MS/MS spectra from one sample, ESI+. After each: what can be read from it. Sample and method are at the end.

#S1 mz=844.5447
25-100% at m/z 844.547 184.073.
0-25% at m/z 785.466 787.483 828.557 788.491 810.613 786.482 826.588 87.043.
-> Best ion formula, uncertain: C46H80NNaO9P+. A better scan would help confirm this. (p = 0.73). RT = 501 s.
Peak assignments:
  m/z 87.043 C4H7O2+
  m/z 786.482 C43H72NaO9P+•
  m/z 787.483 C43H73NaO9P+
  m/z 788.491 C43H74NaO9P+•
  m/z 844.547 precursor

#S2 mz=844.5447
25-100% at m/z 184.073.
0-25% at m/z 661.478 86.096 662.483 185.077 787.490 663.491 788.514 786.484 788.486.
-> Best ion formula, uncertain: C46H80NNaO9P+. A better scan would help confirm this. (p = 0.73). RT = 501 s.
Peak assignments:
  m/z 86.096 C5H12N+
  m/z 788.486 C42H72NNaO9P+
  m/z 788.514 C43H76NNaO8P+

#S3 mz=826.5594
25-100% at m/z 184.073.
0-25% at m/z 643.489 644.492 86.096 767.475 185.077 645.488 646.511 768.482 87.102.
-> Best ion formula, uncertain: C45H81NO10P+. A better scan would help confirm this. (p = 0.81). RT = 503 s.
Peak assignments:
  m/z 86.096 C5H12N+
  m/z 645.488 C43H65O4+
  m/z 768.482 C41H71NO10P+

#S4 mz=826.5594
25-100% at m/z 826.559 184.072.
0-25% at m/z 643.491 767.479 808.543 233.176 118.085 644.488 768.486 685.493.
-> Best ion formula, uncertain: C45H81NO10P+. (p = 0.83). RT = 504 s.
Peak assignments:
  m/z 118.085 C5H12NO2+
  m/z 685.493 C42H70O5P+
  m/z 808.543 C45H79NO9P+
  m/z 826.559 precursor

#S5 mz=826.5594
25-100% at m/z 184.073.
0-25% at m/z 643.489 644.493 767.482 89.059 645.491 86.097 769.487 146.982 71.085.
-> Best ion formula, uncertain: C45H81NO10P+. A better scan would help confirm this. (p = 0.81). RT = 504 s.
Peak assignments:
  m/z 86.097 C5H12N+
  m/z 767.482 C42H72O10P+

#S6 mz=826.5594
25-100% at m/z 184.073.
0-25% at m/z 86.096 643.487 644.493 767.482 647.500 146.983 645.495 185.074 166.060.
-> Best ion formula, uncertain: C45H81NO10P+. A better scan would help confirm this. (p = 0.81). RT = 507 s.
Peak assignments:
  m/z 86.096 C5H12N+
  m/z 146.983 C4H4O4P+
  m/z 767.482 C42H72O10P+

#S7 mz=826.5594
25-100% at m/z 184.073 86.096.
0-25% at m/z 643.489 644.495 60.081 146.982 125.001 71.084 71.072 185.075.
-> Best ion formula, uncertain: C45H81NO10P+. A better scan would help confirm this. (p = 0.81). RT = 507 s.
Peak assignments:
  m/z 60.081 C3H10N+
  m/z 86.096 C5H12N+

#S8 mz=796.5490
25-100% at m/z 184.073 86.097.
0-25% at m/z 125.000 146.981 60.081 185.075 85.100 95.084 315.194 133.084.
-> Likely formula C44H78NO9P ([M+H]+, ion C44H79NO9P+). (p = 0.78). RT = 508 s.
Peak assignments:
  m/z 60.081 C3H10N+
  m/z 86.097 C5H12N+
  m/z 95.084 C7H11+
  m/z 125.000 C2H6O4P+

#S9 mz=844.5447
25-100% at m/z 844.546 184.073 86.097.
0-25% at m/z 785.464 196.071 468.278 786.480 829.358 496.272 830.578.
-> Best ion formula, uncertain: C46H80NNaO9P+. A better scan would help confirm this. (p = 0.72). RT = 509 s.
Peak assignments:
  m/z 86.097 C5H12N+
  m/z 468.278 C27H42NaO3P+•
  m/z 496.272 C28H42NaO4P+•
  m/z 786.480 C43H72NaO9P+•
  m/z 844.546 precursor

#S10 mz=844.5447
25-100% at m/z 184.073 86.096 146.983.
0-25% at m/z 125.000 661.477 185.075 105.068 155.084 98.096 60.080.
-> Best ion formula, uncertain: C46H80NNaO9P+. (p = 0.64). RT = 510 s.
Peak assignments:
  m/z 60.080 C3H10N+
  m/z 86.096 C5H12N+
  m/z 98.096 C6H12N+
  m/z 155.084 C12H11+

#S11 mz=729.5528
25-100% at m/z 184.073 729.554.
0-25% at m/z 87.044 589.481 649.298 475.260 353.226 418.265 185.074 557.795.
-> Best ion formula, uncertain: C40H78N2O7P+. This ion alone may not settle the call. (p = 0.76). RT = 510 s

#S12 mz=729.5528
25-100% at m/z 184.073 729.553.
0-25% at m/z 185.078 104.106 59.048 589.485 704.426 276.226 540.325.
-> Best ion formula, uncertain: C40H78N2O7P+. This ion alone may not settle the call. (p = 0.71). RT = 511 s.
Peak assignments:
  m/z 104.106 C5H14NO+
  m/z 729.553 precursor

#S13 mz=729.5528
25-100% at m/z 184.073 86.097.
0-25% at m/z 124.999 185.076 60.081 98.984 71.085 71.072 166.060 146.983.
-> By mass alone: 86.097 C5H12N+, 60.081 C3H10N+. RT = 512 s

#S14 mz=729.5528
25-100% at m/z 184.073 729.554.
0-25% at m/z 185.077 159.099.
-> Best ion formula, uncertain: C40H78N2O7P+. This ion alone may not settle the call. (p = 0.68). RT = 515 s

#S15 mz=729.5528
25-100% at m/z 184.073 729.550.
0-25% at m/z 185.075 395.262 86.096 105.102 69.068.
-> Best ion formula, uncertain: C40H78N2O7P+. This ion alone may not settle the call. (p = 0.64). RT = 517 s

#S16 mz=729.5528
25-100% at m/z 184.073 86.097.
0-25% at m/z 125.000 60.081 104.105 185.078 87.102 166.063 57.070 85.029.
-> Best ion formula, uncertain: C40H78N2O7P+. This ion alone may not settle the call. (p = 0.58). RT = 520 s.
Peak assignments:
  m/z 60.081 C3H10N+
  m/z 86.097 C5H12N+
  m/z 125.000 C2H6O4P+

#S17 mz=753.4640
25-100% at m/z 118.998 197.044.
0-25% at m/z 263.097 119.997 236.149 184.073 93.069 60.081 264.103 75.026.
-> By mass alone: 93.069 C7H9+, 60.081 C3H10N+. RT = 520 s

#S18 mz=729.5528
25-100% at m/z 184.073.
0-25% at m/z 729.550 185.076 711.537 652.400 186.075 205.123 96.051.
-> Best ion formula, uncertain: C40H78N2O7P+. This ion alone may not settle the call. (p = 0.60). RT = 521 s

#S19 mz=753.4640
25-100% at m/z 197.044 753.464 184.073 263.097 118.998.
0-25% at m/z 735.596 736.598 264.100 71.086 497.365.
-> By mass alone: 71.086 C5H11+. RT = 521 s

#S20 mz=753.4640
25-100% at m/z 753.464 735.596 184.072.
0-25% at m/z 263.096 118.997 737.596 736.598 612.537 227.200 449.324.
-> Not annotated. RT = 522 s

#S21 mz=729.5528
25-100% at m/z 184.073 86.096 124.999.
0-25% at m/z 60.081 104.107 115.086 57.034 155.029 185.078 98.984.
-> By mass alone: 104.107 C5H14NO+, 86.096 C5H12N+, 60.081 C3H10N+. RT = 524 s

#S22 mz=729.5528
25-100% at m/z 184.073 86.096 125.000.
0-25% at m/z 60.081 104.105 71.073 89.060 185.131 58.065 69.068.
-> By mass alone: 89.060 C4H9O2+, 86.096 C5H12N+, 60.081 C3H10N+, 58.065 C3H8N+. RT = 525 s

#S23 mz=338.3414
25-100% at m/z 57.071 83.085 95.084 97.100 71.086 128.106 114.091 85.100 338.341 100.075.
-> Tentatively the lipid FA 22:1 amide (C22H43NO, [M+H]+). RT = 527 s

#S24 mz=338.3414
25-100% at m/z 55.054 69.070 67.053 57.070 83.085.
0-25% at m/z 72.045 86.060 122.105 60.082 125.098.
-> Likely formula C22H43NO ([M+H]+, ion C22H44NO+). (p = 0.78). RT = 527 s.
Peak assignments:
  m/z 55.054 C4H7+
  m/z 57.070 C4H9+
  m/z 69.070 C5H9+
  m/z 72.045 C3H6NO+
  m/z 83.085 C6H11+
  m/z 86.060 C4H8NO+

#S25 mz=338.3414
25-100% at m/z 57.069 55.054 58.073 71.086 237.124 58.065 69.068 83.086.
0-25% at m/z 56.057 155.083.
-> Likely formula C22H43NO ([M+H]+, ion C22H44NO+). (p = 0.86). RT = 527 s.
Peak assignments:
  m/z 55.054 C4H7+
  m/z 57.069 C4H9+
  m/z 58.065 C3H8N+
  m/z 71.086 C5H11+
  m/z 83.086 C6H11+

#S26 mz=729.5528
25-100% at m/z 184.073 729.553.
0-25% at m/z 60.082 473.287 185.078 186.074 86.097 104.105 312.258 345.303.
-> Best ion formula, uncertain: C40H78N2O7P+. This ion alone may not settle the call. (p = 0.61). RT = 528 s.
Peak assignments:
  m/z 86.097 C5H12N+
  m/z 729.553 precursor

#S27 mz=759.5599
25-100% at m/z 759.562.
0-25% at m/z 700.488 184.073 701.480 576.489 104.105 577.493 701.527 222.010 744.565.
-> The ion is C39H81N2NaO8P+. Class: Sphingolipids. A better scan would help confirm this. (p = 0.95). RT = 529 s.
Peak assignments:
  m/z 700.488 C36H72NNaO8P+
  m/z 701.480 C35H71N2NaO8P+
  m/z 759.562 precursor

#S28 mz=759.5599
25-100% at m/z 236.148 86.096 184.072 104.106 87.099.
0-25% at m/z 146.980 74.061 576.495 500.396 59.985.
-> The ion is C39H81N2NaO8P+. A better scan would help confirm this. (p = 0.94). RT = 529 s.
Peak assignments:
  m/z 74.061 C3H8NO+
  m/z 86.096 C5H12N+
  m/z 104.106 C5H14NO+
  m/z 236.148 C10H22NO5+

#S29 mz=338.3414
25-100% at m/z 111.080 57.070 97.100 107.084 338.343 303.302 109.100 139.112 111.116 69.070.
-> Likely formula C22H43NO ([M+H]+, ion C22H44NO+). RT = 529 s

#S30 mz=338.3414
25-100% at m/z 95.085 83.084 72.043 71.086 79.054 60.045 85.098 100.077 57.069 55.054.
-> Best ion formula, uncertain: C22H44NO+. (p = 0.88). RT = 530 s.
Peak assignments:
  m/z 55.054 C4H7+
  m/z 60.045 C2H6NO+
  m/z 71.086 C5H11+
  m/z 79.054 C6H7+
  m/z 95.085 C7H11+

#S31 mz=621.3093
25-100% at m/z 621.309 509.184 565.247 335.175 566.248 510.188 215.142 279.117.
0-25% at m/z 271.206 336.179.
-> Likely formula C33H50O7P2 ([M+H]+, ion C33H51O7P2+). A better scan would help confirm this. (p = 0.87). RT = 532 s.
Peak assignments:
  m/z 215.142 C15H19O+
  m/z 271.206 C19H27O+
  m/z 279.117 C22H15+
  m/z 509.184 C25H35O7P2+
  m/z 565.247 C29H43O7P2+
  m/z 621.309 precursor
Chance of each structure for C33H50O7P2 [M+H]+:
  CC(C)(C)c1ccc(OP2OCC3(CO2)COP(=O)(Oc2ccc(C(C)(C)C)cc2C(C)(C)C)OC3)c(C(C)(C)C)c1: 10%
  CC(C)(C)c1ccc(OP2(=O)CC3(CO2)COP(=O)(Oc2ccc(C(C)(C)C)cc2C(C)(C)C)OC3)c(C(C)(C)C)c1 (in silico): 3%
  other: 87%

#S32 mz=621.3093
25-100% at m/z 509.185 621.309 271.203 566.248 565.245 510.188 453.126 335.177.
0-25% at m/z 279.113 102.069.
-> Likely formula C33H50O7P2 ([M+H]+, ion C33H51O7P2+). A better scan would help confirm this. (p = 0.87). RT = 533 s.
Peak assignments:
  m/z 279.113 C15H20O3P+
  m/z 509.185 C25H35O7P2+
  m/z 565.245 C29H43O7P2+
  m/z 621.309 precursor
Chance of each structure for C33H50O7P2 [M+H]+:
  CC(C)(C)c1ccc(OP2OCC3(CO2)COP(=O)(Oc2ccc(C(C)(C)C)cc2C(C)(C)C)OC3)c(C(C)(C)C)c1: 10%
  CC(C)(C)c1ccc(OP2(=O)CC3(CO2)COP(=O)(Oc2ccc(C(C)(C)C)cc2C(C)(C)C)OC3)c(C(C)(C)C)c1 (in silico): 3%
  other: 87%

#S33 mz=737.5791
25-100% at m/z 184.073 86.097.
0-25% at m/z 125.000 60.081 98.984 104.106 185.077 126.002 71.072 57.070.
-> Likely the lipid PC 31:0 (C39H78NO8P, [M+NH4]+). (p = 0.73). RT = 534 s.
Peak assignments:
  m/z 60.081 C3H10N+
  m/z 86.097 C5H12N+
  m/z 98.984 H4O4P+
  m/z 104.106 C5H14NO+
  m/z 125.000 C2H6O4P+

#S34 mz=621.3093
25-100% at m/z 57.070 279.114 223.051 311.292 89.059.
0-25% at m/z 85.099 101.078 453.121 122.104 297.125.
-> Likely formula C33H50O7P2 ([M+H]+, ion C33H51O7P2+). (p = 0.77). RT = 535 s.
Peak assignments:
  m/z 57.070 C4H9+
  m/z 223.051 C11H12O3P+
  m/z 279.114 C15H20O3P+
  m/z 297.125 C15H22O4P+
  m/z 453.121 C21H27O7P2+
Chance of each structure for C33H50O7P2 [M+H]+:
  CC(C)(C)c1ccc(OP2OCC3(CO2)COP(=O)(Oc2ccc(C(C)(C)C)cc2C(C)(C)C)OC3)c(C(C)(C)C)c1: 10%
  CC(C)(C)c1ccc(OP2OCC3(CO2)COP(Oc2ccc(C(C)(C)C)cc2C(C)(C)CO)OC3)c(C(C)(C)C)c1 (in silico): 5%
  CC(C)(C)c1ccc(OP2OCC3(CO2)COP(Oc2c(O)cc(C(C)(C)C)cc2C(C)(C)C)OC3)c(C(C)(C)C)c1 (in silico): 3%
  other: 82%

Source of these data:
Organism: Tunicata
Acquired on: 6545 Q-TOF LC/MS
Preparation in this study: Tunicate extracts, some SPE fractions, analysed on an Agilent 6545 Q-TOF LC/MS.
Material: tunicate
Method: Agilent 6545 Q-TOF LC/MS
Project: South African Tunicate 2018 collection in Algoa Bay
